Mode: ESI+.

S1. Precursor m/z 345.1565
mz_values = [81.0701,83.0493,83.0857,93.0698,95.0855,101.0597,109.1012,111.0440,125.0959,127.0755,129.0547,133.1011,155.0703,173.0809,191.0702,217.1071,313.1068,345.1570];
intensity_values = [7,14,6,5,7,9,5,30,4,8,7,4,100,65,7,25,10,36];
assignment = ["C6H9+","C5H7O+","C6H11+","C7H9+","C7H11+","C5H9O2+","C8H13+","C6H7O2+","","C7H11O2+","C6H9O3+","C10H13+","C8H11O3+","C8H13O4+","","C10H17O5+","","C16H25O8+ precursor"]
Best ion formula, uncertain: C16H25O8+. It comes off at 246 s.

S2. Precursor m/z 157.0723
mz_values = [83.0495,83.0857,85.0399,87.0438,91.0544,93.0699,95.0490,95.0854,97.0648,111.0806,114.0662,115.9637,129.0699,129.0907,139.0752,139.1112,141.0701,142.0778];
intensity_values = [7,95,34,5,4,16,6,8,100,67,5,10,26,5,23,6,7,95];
Best ion formula, uncertain: C5H9N4O2+. The call may need more than this one scan. It comes off at 239 s.

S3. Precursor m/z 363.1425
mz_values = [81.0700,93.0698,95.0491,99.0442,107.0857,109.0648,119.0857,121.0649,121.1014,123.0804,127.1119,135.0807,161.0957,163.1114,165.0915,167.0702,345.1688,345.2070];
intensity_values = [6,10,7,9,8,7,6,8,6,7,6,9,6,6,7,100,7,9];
Fragments with one fitting formula: 165.0915 C10H13O2+, 163.1114 C11H15O+, 135.0807 C9H11O+, 127.1119 C8H15O+, 123.0804 C8H11O+, 121.1014 C9H13+, 121.0649 C8H9O+, 119.0857 C9H11+, 109.0648 C7H9O+, 107.0857 C8H11+, 99.0442 C5H7O2+, 95.0491 C6H7O+, 93.0698 C7H9+, 81.0700 C6H9+. Formula candidates: C19H23O7+ (91% of fragment height). It comes off at 203 s.

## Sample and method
Organism listed for the study: Homo sapiens
Acquired on: Q Exactive
Extract: ethanol
Material: surface swab
Setting: house
Study: Homechem LCMS data
